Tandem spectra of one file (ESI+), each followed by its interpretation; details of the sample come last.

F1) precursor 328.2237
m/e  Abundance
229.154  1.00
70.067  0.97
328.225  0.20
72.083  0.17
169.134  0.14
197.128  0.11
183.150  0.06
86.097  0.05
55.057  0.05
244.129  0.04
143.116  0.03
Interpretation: [M+H]+ of C16H29N3O4; a weak lead is Diprotin B, CC(C)CC(NC(=O)C1CCCN1C(=O)C(N)C(C)C)C(=O)O or something close to it. Likely class: Carboxylic acids and derivatives. Confidence 0.52. Retention time: 6.9 min.
Possible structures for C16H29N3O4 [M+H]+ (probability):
- Diprotin B, CC(C)CC(NC(=O)C1CCCN1C(=O)C(N)C(C)C)C(=O)O (16%)
- CCC(C)C(NC(=O)C1CCCN1C(=O)C(N)C(C)C)C(=O)O (11%)
- not listed (73%)
Assigned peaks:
- m/z 328.225 C16H30N3O4+ (precursor)
- m/z 229.154 C11H21N2O3+ (loss of C5H9NO)
- m/z 197.128 C10H17N2O2+ (loss of C6H13NO2)
- m/z 183.150 C10H19N2O+ (loss of C6H11NO3)
- m/z 169.134 C9H17N2O+ (loss of C7H13NO3)
- m/z 86.097 C5H12N+

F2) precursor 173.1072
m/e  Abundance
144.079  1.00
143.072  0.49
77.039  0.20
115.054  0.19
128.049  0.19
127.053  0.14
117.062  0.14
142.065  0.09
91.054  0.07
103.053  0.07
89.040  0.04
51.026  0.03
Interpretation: The ion is C11H13N2+. Likely class: Indoles and derivatives. Confidence 1.00. Retention time: 6.9 min.
Assigned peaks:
- m/z 143.072 C10H9N+•
- m/z 142.065 C10H8N+ (loss of CH5N)
- m/z 128.049 C9H6N+ (loss of C2H7N)
- m/z 127.053 C10H7+ (loss of CH6N2)
- m/z 115.054 C9H7+ (loss of C2H6N2)
- m/z 103.053 C8H7+ (loss of C3H6N2)
- m/z 91.054 C7H7+ (loss of C4H6N2)
- m/z 77.039 C6H5+ (loss of C5H8N2)

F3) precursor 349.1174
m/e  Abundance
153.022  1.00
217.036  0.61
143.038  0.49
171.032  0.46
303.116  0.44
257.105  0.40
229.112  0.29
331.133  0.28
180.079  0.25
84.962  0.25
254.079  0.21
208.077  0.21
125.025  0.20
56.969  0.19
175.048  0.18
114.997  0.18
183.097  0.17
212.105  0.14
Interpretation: Formula candidates: C12H21N4O6S+ (77% of fragment height). Retention time: 6.9 min.

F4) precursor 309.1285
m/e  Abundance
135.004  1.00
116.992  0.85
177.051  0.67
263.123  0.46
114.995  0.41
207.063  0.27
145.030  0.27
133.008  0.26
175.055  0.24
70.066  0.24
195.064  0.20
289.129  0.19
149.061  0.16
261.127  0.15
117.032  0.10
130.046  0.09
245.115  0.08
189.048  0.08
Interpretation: Precursor loses CH2O2 to 263.123. By mass alone: 70.066 C4H8N+. Possible markers: 70.066 (proline immonium). Retention time: 6.9 min.

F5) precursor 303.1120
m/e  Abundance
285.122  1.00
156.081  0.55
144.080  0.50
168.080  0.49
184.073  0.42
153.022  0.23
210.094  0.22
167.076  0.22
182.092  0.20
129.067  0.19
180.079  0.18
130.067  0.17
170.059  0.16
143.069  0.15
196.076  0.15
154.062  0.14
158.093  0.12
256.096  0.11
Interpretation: By mass alone: 156.081 C11H10N+, 144.080 C10H10N+. Retention time: 6.9 min.

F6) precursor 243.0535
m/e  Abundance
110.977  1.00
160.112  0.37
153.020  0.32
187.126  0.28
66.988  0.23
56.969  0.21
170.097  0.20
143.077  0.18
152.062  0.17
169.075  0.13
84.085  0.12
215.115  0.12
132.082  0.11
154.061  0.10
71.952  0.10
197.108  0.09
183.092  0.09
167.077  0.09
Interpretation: By mass alone: 132.082 C9H10N+. Retention time: 6.9 min.

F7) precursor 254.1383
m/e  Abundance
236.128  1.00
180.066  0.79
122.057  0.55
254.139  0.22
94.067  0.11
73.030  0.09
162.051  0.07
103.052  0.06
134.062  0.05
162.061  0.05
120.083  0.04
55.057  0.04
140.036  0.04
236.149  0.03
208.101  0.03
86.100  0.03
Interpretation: Precursor loses H2O to 236.128. Formula candidates: C13H20NO4+ (45% of fragment height). Top candidate: [M+H]+ of C13H19NO4. Under C13H20NO4+: peaks explained: 236.128 C13H18NO3+, 180.066 C9H10NO3+. Retention time: 7.0 min.

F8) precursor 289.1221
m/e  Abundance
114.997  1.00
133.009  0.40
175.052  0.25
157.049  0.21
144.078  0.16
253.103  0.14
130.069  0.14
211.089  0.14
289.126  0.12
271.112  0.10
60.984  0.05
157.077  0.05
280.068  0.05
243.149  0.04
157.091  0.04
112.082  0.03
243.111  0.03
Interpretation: Precursor loses H2O to 271.112, 2 H2O to 253.103. Retention time: 6.8 min.

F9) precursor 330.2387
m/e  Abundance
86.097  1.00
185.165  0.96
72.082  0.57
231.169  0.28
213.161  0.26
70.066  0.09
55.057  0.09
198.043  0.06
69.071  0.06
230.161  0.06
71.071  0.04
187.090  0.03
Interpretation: C16H32N3O4+; most likely C16H31N3O4 as [M+H]+. No structure assigned. Confidence 0.98. Retention time: 6.9 min.
Possible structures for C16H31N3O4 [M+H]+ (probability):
- Leu-Val-Val, CC(C)CC(N)C(=O)NC(C(=O)NC(C(=O)O)C(C)C)C(C)C (11%)
- Ile-Val-Val, CCC(C)C(N)C(=O)NC(C(=O)NC(C(=O)O)C(C)C)C(C)C (5%)
- Val-Ile-Val, CCC(C)C(NC(=O)C(N)C(C)C)C(=O)NC(C(=O)O)C(C)C (5%)
- Val-Leu-Val, CC(C)CC(NC(=O)C(N)C(C)C)C(=O)NC(C(=O)O)C(C)C (3%)
- not listed (76%)
Assigned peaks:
- m/z 231.169 C11H23N2O3+ (loss of C5H9NO)
- m/z 213.161 C11H21N2O2+ (loss of C5H11NO2)
- m/z 185.165 C10H21N2O+ (loss of C6H11NO3)
- m/z 86.097 C5H12N+
- m/z 72.082 C4H10N+
- m/z 70.066 C4H8N+
- m/z 69.071 C5H9+

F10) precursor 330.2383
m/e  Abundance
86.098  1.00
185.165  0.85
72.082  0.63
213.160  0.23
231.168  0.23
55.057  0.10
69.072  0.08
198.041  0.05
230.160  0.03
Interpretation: The ion is C16H32N3O4+. This scan alone may not settle the call. Retention time: 6.9 min.

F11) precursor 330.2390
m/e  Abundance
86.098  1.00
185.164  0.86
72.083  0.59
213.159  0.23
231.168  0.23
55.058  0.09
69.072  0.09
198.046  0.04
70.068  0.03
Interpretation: The ion is C16H32N3O4+. This scan alone may not settle the call. Some main peaks are unassigned, so the spectrum may be mixed. Retention time: 6.9 min.

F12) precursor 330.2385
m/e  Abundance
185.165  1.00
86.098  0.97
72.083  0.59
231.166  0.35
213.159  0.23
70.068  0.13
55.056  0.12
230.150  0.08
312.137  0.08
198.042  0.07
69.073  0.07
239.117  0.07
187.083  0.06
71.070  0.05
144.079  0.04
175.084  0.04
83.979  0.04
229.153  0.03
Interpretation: The ion is C16H32N3O4+. This scan alone may not settle the call. Retention time: 7.0 min.

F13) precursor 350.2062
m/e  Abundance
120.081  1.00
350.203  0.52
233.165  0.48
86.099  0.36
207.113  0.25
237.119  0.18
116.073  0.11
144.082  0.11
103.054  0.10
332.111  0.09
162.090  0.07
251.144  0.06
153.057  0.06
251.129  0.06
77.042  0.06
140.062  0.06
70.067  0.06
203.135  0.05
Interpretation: By mass alone: 144.082 C10H10N+, 120.081 C8H10N+. Possible markers: 120.081 (phenylalanine immonium). Retention time: 7.0 min.

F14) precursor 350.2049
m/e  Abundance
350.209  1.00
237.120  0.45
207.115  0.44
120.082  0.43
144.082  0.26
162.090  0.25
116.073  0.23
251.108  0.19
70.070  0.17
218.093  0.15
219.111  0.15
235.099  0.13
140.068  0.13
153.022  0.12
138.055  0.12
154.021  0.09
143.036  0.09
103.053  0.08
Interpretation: The ion is C18H28N3O4+. This scan alone may not settle the call. Retention time: 6.9 min.

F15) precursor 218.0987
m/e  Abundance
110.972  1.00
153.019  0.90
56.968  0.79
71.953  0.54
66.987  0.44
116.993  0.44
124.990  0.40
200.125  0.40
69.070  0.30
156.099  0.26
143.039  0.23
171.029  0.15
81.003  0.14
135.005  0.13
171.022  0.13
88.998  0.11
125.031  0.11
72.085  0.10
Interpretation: No confident match or formula. Retention time: 6.9 min.

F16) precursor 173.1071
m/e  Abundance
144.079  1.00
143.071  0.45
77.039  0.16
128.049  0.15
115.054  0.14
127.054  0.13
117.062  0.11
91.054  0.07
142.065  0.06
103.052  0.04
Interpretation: Precursor loses C2H7N to 128.049. By mass alone: 142.065 C10H8N+, 91.054 C7H7+, 77.039 C6H5+. Retention time: 6.9 min.

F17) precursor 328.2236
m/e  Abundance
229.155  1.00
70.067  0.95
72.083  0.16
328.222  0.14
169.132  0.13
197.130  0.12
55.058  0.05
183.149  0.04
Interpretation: [M+H]+ of C16H29N3O4; a weak lead is Diprotin B, CC(C)CC(NC(=O)C1CCCN1C(=O)C(N)C(C)C)C(=O)O or something close to it. Likely class: Carboxylic acids and derivatives. Confidence 0.52. Retention time: 6.9 min.
Possible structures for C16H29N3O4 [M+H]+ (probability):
- Diprotin B, CC(C)CC(NC(=O)C1CCCN1C(=O)C(N)C(C)C)C(=O)O (16%)
- CCC(C)C(NC(=O)C1CCCN1C(=O)C(N)C(C)C)C(=O)O (11%)
- not listed (73%)
Assigned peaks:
- m/z 328.222 C16H30N3O4+ (precursor)
- m/z 229.155 C11H21N2O3+ (loss of C5H9NO)
- m/z 197.130 C10H17N2O2+ (loss of C6H13NO2)
- m/z 169.132 C9H17N2O+ (loss of C7H13NO3)

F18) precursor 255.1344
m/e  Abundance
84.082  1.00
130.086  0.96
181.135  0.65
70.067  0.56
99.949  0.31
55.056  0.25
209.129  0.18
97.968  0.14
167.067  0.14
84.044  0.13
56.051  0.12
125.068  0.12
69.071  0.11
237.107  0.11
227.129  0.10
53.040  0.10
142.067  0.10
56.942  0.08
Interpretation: Precursor loses CH2O2 to 209.129, C2H2O3 to 181.135. By mass alone: 84.082 C5H10N+, 84.044 C4H6NO+, 69.071 C5H9+. Possible markers: 84.082 (lysine or pipecolate immonium). Retention time: 6.9 min.

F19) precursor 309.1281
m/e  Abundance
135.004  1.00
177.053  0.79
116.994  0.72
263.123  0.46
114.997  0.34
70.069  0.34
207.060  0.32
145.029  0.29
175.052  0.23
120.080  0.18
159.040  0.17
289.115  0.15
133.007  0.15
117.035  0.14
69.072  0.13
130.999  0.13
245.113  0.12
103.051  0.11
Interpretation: Precursor loses CH2O2 to 263.123, CH2O2 + H2O to 245.113. Retention time: 6.8 min.

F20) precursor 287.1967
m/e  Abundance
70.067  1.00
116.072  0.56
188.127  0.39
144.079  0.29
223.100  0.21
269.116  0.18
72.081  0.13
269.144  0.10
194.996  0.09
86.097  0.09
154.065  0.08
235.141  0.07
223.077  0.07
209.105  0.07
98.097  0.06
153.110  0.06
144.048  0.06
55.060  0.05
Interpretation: By mass alone: 116.072 C5H10NO2+, 98.097 C6H12N+, 86.097 C5H12N+, 72.081 C4H10N+. Retention time: 7.0 min.

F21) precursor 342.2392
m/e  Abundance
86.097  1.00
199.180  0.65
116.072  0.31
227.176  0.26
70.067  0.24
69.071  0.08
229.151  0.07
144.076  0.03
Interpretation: [M+H]+ of C17H31N3O4; a weak lead is Ile-Ile-Pro, CCC(C)C(N)C(=O)NC(C(=O)N1CCCC1C(=O)O)C(C)CC or something close to it. Likely class: Carboxylic acids and derivatives. Confidence 0.53. Retention time: 7.0 min.
Possible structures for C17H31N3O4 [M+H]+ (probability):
- Ile-Ile-Pro, CCC(C)C(N)C(=O)NC(C(=O)N1CCCC1C(=O)O)C(C)CC (13%)
- Ile-Leu-Pro, CCC(C)C(N)C(=O)NC(CC(C)C)C(=O)N1CCCC1C(=O)O (8%)
- Leu-Ile-Pro, CCC(C)C(NC(=O)C(N)CC(C)C)C(=O)N1CCCC1C(=O)O (5%)
- Leu-Leu-Pro, CC(C)CC(N)C(=O)NC(CC(C)C)C(=O)N1CCCC1C(=O)O (5%)
- not listed (69%)
Assigned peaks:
- m/z 227.176 C12H23N2O2+ (loss of C5H9NO2)
- m/z 199.180 C11H23N2O+ (loss of C6H9NO3)
- m/z 116.072 C5H10NO2+
- m/z 86.097 C5H12N+

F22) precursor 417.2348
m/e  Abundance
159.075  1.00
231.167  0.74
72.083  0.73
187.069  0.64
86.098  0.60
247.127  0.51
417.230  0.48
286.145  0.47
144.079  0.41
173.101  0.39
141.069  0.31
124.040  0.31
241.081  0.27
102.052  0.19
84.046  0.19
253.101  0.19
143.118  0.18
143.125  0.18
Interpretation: By mass alone: 124.040 C6H6NO2+. Retention time: 6.9 min.

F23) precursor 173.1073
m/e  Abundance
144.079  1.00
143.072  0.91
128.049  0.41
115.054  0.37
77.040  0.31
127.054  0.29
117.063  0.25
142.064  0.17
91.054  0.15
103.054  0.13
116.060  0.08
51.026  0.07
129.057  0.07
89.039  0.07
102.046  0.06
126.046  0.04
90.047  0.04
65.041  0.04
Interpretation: The ion is C11H13N2+. Likely class: Indoles and derivatives. Confidence 1.00. Retention time: 7.0 min.
Assigned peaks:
- m/z 143.072 C10H9N+•
- m/z 142.064 C10H8N+ (loss of CH5N)
- m/z 128.049 C9H6N+ (loss of C2H7N)
- m/z 127.054 C10H7+ (loss of CH6N2)
- m/z 115.054 C9H7+ (loss of C2H6N2)
- m/z 103.054 C8H7+ (loss of C3H6N2)
- m/z 91.054 C7H7+ (loss of C4H6N2)
- m/z 89.039 C7H5+ (loss of C4H8N2)

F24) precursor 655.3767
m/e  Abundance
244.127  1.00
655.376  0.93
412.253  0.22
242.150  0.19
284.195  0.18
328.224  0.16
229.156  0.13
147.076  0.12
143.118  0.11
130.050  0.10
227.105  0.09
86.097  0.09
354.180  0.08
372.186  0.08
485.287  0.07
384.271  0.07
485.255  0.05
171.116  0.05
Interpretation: By mass alone: 147.076 C5H11N2O3+, 130.050 C5H8NO3+, 86.097 C5H12N+. Retention time: 6.9 min.

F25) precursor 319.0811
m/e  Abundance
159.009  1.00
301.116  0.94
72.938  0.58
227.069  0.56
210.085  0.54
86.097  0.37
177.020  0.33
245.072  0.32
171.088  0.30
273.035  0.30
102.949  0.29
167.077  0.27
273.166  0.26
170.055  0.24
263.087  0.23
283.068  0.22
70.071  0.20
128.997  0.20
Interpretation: By mass alone: 170.055 C6H8N3O3+, 86.097 C5H12N+. Possible markers: 86.097 (leucine or isoleucine immonium). Retention time: 6.8 min.

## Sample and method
Source given for the study: vinegar
Mass spectrometer: Agilent 5977B,  TripleTOF5600
Sample metadata: material: commercial vinegar
Project: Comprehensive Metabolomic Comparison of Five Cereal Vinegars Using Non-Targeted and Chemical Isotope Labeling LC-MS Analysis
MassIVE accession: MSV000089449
